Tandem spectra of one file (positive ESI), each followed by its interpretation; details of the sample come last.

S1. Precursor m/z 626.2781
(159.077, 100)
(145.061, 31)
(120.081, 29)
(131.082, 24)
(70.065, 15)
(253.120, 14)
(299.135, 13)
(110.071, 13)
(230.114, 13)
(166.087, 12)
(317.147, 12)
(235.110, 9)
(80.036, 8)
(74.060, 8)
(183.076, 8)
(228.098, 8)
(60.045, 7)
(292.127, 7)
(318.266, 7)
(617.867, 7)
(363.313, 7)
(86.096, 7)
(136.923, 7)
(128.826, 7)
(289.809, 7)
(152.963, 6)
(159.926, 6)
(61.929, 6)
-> By mass alone: 166.087 C9H12NO2+, 159.077 C6H11N2O3+, 145.061 C5H9N2O3+, 131.082 C5H11N2O2+, 120.081 C8H10N+, 110.071 C5H8N3+, 86.096 C5H12N+, 74.060 C3H8NO+, 70.065 C4H8N+, 60.045 C2H6NO+. Possible markers: 120.081 (phenylalanine immonium). tR 1.3 min.

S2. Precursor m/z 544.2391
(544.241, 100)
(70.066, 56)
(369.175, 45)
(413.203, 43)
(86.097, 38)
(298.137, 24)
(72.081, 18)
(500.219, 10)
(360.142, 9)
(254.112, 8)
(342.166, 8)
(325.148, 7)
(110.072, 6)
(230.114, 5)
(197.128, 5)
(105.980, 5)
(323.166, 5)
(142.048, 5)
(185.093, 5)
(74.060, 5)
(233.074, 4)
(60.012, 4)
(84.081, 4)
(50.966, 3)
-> Best ion formula, uncertain: C21H39N5NaO8S+. Another ion of the same compound would help confirm this. tR 1.5 min.
Assigned peaks: m/z 70.066 C4H8N+; m/z 72.081 C4H10N+; m/z 74.060 C3H8NO+; m/z 84.081 C5H10N+; m/z 86.097 C5H12N+; m/z 110.072 C5H8N3+; m/z 142.048 C4H9NNaO3+; m/z 197.128 C10H17N2O2+; m/z 230.114 C9H16N3O4+; m/z 254.112 C9H17N3NaO4+; m/z 342.166 C15H24N3O6+; m/z 544.241 precursor

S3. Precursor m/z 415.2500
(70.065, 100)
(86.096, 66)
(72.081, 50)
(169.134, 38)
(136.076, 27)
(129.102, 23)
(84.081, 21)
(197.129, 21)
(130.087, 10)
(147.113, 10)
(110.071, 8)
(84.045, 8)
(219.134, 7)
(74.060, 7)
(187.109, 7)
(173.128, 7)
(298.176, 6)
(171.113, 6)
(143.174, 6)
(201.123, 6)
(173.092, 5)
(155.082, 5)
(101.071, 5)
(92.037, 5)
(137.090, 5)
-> By mass alone: 173.092 C7H13N2O3+, 169.134 C9H17N2O+, 155.082 C7H11N2O2+, 147.113 C6H15N2O2+, 136.076 C8H10NO+, 130.087 C6H12NO2+, 110.071 C5H8N3+, 86.096 C5H12N+, 84.081 C5H10N+, 84.045 C4H6NO+, 74.060 C3H8NO+, 72.081 C4H10N+, 70.065 C4H8N+. Possible markers: 136.076 (tyrosine immonium), 86.096 (leucine or isoleucine immonium), 84.081 (lysine or pipecolate immonium). tR 1.6 min.

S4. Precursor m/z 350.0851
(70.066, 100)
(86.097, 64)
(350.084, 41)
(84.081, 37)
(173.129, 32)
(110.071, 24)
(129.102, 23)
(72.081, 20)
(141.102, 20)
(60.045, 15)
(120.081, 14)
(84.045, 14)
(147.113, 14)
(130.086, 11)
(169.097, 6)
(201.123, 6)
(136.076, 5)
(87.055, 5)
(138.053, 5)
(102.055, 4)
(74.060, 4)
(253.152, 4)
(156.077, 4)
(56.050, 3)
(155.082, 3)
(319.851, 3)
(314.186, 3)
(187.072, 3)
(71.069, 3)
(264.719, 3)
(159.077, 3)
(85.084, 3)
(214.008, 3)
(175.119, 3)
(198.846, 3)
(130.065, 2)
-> By mass alone: 173.129 C8H17N2O2+, 169.097 C8H13N2O2+, 147.113 C6H15N2O2+, 141.102 C7H13N2O+, 136.076 C8H10NO+, 130.086 C6H12NO2+, 120.081 C8H10N+, 110.071 C5H8N3+, 86.097 C5H12N+, 84.081 C5H10N+, 84.045 C4H6NO+, 72.081 C4H10N+, 70.066 C4H8N+, 60.045 C2H6NO+. Possible markers: 110.071 (histidine immonium), 86.097 (leucine or isoleucine immonium), 84.081 (lysine or pipecolate immonium). tR 1.8 min.

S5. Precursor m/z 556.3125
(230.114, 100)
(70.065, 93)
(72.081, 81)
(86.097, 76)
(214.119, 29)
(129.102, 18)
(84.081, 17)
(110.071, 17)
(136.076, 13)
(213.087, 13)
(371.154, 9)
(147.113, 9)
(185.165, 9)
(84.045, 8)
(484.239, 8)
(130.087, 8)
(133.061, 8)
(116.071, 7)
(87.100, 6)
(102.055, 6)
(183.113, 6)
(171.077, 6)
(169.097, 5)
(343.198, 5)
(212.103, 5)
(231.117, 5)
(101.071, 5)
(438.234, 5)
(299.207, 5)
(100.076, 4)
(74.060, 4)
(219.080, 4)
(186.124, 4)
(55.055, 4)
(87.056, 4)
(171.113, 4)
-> Candidate ion formulas, none certain: C29H42N5O6+, score 0.27. By mass alone: 171.077 C7H11N2O3+, 169.097 C8H13N2O2+, 147.113 C6H15N2O2+, 136.076 C8H10NO+, 130.087 C6H12NO2+, 116.071 C5H10NO2+, 110.071 C5H8N3+, 102.055 C4H8NO2+, 86.097 C5H12N+, 84.081 C5H10N+, 84.045 C4H6NO+, 72.081 C4H10N+, 70.065 C4H8N+. Possible markers: 110.071 (histidine immonium), 86.097 (leucine or isoleucine immonium), 84.081 (lysine or pipecolate immonium). tR 2.3 min.

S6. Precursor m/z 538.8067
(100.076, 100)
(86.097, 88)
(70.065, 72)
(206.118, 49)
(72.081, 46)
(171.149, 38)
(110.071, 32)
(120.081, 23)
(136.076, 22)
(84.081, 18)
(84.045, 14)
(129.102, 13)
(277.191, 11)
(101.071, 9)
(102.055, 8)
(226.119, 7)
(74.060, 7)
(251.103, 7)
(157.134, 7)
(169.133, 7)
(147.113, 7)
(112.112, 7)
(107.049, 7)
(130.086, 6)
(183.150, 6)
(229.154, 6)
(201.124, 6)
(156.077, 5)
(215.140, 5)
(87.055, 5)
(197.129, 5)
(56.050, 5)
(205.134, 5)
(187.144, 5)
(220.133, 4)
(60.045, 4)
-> By mass alone: 171.149 C9H19N2O+, 169.133 C9H17N2O+, 157.134 C8H17N2O+, 156.077 C6H10N3O2+, 147.113 C6H15N2O2+, 136.076 C8H10NO+, 120.081 C8H10N+, 112.112 C7H14N+, 110.071 C5H8N3+, 107.049 C7H7O+, 102.055 C4H8NO2+, 101.071 C4H9N2O+, 100.076 C5H10NO+, 87.055 C3H7N2O+, 86.097 C5H12N+, 84.081 C5H10N+, 84.045 C4H6NO+, 74.060 C3H8NO+, 72.081 C4H10N+, 70.065 C4H8N+. Possible markers: 136.076 (tyrosine immonium), 120.081 (phenylalanine immonium), 110.071 (histidine immonium). tR 2.8 min.

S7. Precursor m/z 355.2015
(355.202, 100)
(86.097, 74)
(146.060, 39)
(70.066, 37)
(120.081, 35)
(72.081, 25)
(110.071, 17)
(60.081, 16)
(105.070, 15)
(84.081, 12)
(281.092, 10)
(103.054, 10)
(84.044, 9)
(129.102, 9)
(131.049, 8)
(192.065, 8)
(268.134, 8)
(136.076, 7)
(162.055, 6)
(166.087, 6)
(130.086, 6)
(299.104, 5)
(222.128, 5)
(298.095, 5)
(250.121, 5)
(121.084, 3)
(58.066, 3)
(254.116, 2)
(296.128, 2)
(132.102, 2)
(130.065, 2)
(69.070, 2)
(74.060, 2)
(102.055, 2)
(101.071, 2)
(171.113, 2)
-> Ion C21H27N2O3+, likely [M]+ of C21H27N2O3; structure open. tR 2.9 min.
Chance of each structure for C21H27N2O3 [M]+: C[N+](C)(C)C(Cc1ccccc1)C(=O)NC(Cc1ccccc1)C(=O)O (in silico) 22%; other 78%
Assigned peaks: m/z 60.081 C3H10N+; m/z 70.066 C4H8N+; m/z 72.081 C4H10N+; m/z 84.044 C4H6NO+; m/z 84.081 C5H10N+; m/z 86.097 C5H12N+; m/z 103.054 C8H7+; m/z 105.070 C8H9+; m/z 120.081 C8H10N+; m/z 130.086 C6H12NO2+; m/z 131.049 C9H7O+; m/z 136.076 C8H10NO+; m/z 146.060 C9H8NO+; m/z 162.055 C9H8NO2+; m/z 166.087 C9H12NO2+; m/z 192.065 C10H10NO3+; m/z 222.128 C16H16N+; m/z 268.134 C17H18NO2+ (loss of C4H9NO); m/z 355.202 precursor

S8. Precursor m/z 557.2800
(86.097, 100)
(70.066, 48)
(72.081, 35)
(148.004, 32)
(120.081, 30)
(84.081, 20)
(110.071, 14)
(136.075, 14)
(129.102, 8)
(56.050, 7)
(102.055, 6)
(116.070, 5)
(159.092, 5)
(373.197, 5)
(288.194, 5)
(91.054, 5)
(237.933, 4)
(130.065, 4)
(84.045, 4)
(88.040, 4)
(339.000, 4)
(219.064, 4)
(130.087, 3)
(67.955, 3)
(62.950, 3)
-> By mass alone: 159.092 C10H11N2+, 120.081 C8H10N+, 116.070 C5H10NO2+, 110.071 C5H8N3+, 102.055 C4H8NO2+, 86.097 C5H12N+, 84.081 C5H10N+, 72.081 C4H10N+, 70.066 C4H8N+, 56.050 C3H6N+. Possible markers: 120.081 (phenylalanine immonium), 86.097 (leucine or isoleucine immonium), 84.081 (lysine or pipecolate immonium). tR 4.1 min.

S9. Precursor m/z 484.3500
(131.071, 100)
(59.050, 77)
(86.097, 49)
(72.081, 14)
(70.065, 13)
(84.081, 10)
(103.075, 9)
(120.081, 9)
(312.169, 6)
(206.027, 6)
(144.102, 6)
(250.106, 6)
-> Best ion formula, uncertain: C23H50NO9+. tR 4.3 min.
Assigned peaks: m/z 59.050 C3H7O+; m/z 103.075 C5H11O2+; m/z 131.071 C6H11O3+

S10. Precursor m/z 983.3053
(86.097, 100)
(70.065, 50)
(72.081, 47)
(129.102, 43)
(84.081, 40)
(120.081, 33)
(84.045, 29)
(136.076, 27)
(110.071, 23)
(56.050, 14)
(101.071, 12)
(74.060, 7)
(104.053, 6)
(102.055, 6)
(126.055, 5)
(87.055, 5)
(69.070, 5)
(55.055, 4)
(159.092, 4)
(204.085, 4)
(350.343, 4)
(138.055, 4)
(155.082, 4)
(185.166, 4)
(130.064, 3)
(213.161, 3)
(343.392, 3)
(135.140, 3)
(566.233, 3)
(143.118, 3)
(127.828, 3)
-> By mass alone: 136.076 C8H10NO+, 126.055 C6H8NO2+, 120.081 C8H10N+, 110.071 C5H8N3+, 102.055 C4H8NO2+, 101.071 C4H9N2O+, 87.055 C3H7N2O+, 86.097 C5H12N+, 84.081 C5H10N+, 84.045 C4H6NO+, 74.060 C3H8NO+, 72.081 C4H10N+, 70.065 C4H8N+, 69.070 C5H9+, 56.050 C3H6N+. Possible markers: 136.076 (tyrosine immonium), 120.081 (phenylalanine immonium), 110.071 (histidine immonium). tR 4.8 min.

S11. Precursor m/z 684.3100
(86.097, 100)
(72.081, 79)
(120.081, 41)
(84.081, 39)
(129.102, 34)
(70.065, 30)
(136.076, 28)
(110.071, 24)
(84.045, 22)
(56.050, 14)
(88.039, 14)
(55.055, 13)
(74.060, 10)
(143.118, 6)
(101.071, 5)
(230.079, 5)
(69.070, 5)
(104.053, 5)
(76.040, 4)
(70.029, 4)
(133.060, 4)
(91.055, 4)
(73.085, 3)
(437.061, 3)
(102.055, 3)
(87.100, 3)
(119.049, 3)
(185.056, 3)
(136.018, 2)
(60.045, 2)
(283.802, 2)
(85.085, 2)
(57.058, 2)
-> By mass alone: 143.118 C7H15N2O+, 136.076 C8H10NO+, 120.081 C8H10N+, 110.071 C5H8N3+, 101.071 C4H9N2O+, 88.039 C3H6NO2+, 86.097 C5H12N+, 84.081 C5H10N+, 84.045 C4H6NO+, 74.060 C3H8NO+, 72.081 C4H10N+, 70.065 C4H8N+, 56.050 C3H6N+, 55.055 C4H7+. Possible markers: 136.076 (tyrosine immonium), 120.081 (phenylalanine immonium), 110.071 (histidine immonium). tR 5.0 min.

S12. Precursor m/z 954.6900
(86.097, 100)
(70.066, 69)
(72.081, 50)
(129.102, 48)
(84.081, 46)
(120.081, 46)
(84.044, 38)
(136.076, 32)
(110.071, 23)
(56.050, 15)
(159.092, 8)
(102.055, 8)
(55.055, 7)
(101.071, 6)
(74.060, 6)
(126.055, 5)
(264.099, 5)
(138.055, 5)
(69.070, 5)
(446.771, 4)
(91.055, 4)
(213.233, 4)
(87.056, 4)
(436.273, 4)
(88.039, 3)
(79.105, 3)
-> By mass alone: 159.092 C10H11N2+, 136.076 C8H10NO+, 126.055 C6H8NO2+, 120.081 C8H10N+, 110.071 C5H8N3+, 102.055 C4H8NO2+, 101.071 C4H9N2O+, 86.097 C5H12N+, 84.081 C5H10N+, 84.044 C4H6NO+, 74.060 C3H8NO+, 72.081 C4H10N+, 70.066 C4H8N+, 69.070 C5H9+, 56.050 C3H6N+, 55.055 C4H7+. Possible markers: 136.076 (tyrosine immonium), 120.081 (phenylalanine immonium), 110.071 (histidine immonium). tR 5.1 min.

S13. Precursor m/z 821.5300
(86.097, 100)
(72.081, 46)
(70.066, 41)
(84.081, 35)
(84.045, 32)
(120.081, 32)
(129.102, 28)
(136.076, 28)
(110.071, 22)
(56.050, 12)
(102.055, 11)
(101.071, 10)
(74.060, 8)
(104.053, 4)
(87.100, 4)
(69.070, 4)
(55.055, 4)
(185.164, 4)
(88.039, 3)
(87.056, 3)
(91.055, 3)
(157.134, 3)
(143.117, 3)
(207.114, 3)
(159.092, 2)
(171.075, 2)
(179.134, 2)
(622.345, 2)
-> By mass alone: 136.076 C8H10NO+, 120.081 C8H10N+, 110.071 C5H8N3+, 102.055 C4H8NO2+, 101.071 C4H9N2O+, 86.097 C5H12N+, 84.081 C5H10N+, 84.045 C4H6NO+, 74.060 C3H8NO+, 72.081 C4H10N+, 70.066 C4H8N+, 56.050 C3H6N+. Possible markers: 136.076 (tyrosine immonium), 120.081 (phenylalanine immonium), 110.071 (histidine immonium). tR 5.2 min.

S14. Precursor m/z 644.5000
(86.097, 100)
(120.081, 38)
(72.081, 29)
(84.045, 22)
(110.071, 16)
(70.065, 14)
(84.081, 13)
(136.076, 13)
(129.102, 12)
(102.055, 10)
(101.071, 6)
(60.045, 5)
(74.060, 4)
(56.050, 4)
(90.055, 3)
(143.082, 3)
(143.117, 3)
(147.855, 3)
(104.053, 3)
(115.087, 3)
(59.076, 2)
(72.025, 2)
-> Candidate ion formulas, none certain: C38H66N3O5+, score 0.46. By mass alone: 136.076 C8H10NO+, 120.081 C8H10N+, 110.071 C5H8N3+, 102.055 C4H8NO2+, 101.071 C4H9N2O+, 86.097 C5H12N+, 84.081 C5H10N+, 84.045 C4H6NO+, 72.081 C4H10N+, 70.065 C4H8N+, 60.045 C2H6NO+. Possible markers: 120.081 (phenylalanine immonium), 110.071 (histidine immonium), 86.097 (leucine or isoleucine immonium). tR 5.3 min.

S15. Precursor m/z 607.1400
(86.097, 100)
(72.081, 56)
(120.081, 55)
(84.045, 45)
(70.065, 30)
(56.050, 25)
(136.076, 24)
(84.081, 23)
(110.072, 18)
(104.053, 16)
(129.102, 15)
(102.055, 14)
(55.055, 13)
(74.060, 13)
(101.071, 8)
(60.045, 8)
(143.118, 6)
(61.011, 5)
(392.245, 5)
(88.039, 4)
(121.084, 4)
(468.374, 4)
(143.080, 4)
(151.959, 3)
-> By mass alone: 143.118 C7H15N2O+, 136.076 C8H10NO+, 120.081 C8H10N+, 110.072 C5H8N3+, 102.055 C4H8NO2+, 101.071 C4H9N2O+, 86.097 C5H12N+, 84.081 C5H10N+, 84.045 C4H6NO+, 74.060 C3H8NO+, 72.081 C4H10N+, 70.065 C4H8N+, 60.045 C2H6NO+, 56.050 C3H6N+, 55.055 C4H7+. Possible markers: 136.076 (tyrosine immonium), 120.081 (phenylalanine immonium), 110.072 (histidine immonium). tR 5.3 min.

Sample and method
Species: Mus musculus
Acquired on: Q Exactive
This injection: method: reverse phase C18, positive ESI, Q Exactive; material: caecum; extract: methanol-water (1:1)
Project: ABX 3D Mouse Plates 1-16
